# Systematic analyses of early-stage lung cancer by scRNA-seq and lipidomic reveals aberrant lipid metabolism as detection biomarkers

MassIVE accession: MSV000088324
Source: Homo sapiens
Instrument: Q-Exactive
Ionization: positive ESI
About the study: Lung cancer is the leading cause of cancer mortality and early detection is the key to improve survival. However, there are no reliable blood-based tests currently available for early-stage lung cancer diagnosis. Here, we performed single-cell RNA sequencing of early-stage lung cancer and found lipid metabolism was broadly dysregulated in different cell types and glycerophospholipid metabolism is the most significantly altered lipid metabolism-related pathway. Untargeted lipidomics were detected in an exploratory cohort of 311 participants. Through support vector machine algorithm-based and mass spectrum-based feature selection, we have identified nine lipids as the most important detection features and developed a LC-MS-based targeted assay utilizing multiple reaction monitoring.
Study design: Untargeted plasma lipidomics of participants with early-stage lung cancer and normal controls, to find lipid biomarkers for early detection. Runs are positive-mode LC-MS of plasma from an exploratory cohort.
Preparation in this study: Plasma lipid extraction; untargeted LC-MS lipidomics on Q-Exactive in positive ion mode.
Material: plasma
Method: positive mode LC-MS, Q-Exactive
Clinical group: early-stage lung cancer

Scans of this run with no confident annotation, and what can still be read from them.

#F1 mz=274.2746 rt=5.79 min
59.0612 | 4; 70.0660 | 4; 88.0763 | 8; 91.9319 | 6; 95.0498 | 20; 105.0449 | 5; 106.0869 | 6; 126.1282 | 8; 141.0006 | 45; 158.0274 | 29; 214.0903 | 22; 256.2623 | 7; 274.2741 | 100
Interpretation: The ion is C16H36NO2+.

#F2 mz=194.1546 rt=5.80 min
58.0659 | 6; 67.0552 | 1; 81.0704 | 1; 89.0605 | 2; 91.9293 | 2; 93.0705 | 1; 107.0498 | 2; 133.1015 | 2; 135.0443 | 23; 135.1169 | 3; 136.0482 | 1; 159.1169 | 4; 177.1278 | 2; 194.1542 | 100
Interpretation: C12H20NO+; most likely C12H19NO as [M+H]+. No structure assigned.

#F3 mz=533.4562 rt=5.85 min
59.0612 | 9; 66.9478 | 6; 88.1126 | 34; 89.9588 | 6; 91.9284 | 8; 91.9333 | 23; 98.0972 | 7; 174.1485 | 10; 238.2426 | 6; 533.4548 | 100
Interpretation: Tentative composition C32H62NaO4+. Another ion of the same compound would help confirm this.

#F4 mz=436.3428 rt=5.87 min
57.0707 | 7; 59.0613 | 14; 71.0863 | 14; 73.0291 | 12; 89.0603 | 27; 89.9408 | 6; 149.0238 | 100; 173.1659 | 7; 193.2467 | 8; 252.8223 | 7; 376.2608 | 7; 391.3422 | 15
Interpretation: C26H46NO4+; most likely C26H42O4 as [M+NH4]+. No structure assigned. Likely class: Benzene and substituted derivatives. Confidence 0.80.
Peak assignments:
- 57.0707 C4H9+
- 71.0863 C5H11+
- 73.0291 C3H5O2+
- 149.0238 C8H5O3+

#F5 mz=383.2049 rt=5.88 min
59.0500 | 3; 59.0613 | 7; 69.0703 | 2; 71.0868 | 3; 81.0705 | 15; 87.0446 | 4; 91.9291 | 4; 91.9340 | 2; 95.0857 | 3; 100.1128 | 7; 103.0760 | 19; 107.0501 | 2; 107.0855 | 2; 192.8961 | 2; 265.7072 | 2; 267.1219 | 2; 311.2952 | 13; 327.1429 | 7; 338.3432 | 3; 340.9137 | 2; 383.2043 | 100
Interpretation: Likely Tributyl citrate, CCCCOC(=O)CC(O)(CC(=O)OCCCC)C(=O)OCCCC (C18H32O7, [M+Na]+). Another ion of the same compound would help confirm this. Confidence 0.71.
Peak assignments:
- 59.0500 C3H7O+
- 69.0703 C5H9+
- 71.0868 C5H11+
- 81.0705 C6H9+
- 87.0446 C4H7O2+
- 95.0857 C7H11+
- 103.0760 C5H11O2+
- 107.0501 C7H7O+
- 107.0855 C8H11+
- 267.1219 C12H20NaO5+
- 327.1429 C14H24NaO7+ (C4H8 lost)
- 383.2043 C18H32NaO7+ precursor

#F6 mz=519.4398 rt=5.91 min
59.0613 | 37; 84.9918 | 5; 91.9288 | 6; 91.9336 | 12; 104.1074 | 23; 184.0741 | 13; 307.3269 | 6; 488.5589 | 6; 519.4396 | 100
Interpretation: Small ions: 104.1074 C5H14NO+, 59.0613 C2H7N2+. Commonly read as 104.1074 (choline), though other structures fit.

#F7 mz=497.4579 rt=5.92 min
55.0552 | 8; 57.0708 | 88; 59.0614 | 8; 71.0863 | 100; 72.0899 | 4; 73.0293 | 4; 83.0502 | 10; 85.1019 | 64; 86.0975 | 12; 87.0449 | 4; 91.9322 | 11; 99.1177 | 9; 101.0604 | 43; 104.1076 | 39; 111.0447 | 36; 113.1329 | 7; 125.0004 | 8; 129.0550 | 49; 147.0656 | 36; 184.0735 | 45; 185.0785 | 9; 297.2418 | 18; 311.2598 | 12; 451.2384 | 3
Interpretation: Small ions: 113.1329 C8H17+, 104.1076 C5H14NO+, 99.1177 C7H15+, 86.0975 C5H12N+, 85.1019 C6H13+, 71.0863 C5H11+, 59.0614 C2H7N2+, 57.0708 C4H9+, 55.0552 C4H7+. Commonly read as 104.1076 (choline), though other structures fit.

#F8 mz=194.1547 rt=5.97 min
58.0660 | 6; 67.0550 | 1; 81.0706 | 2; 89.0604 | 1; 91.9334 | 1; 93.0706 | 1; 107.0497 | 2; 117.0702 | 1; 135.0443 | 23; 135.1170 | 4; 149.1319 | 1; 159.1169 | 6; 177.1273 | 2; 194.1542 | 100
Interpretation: C12H20NO+; most likely C12H19NO as [M+H]+. No structure assigned.
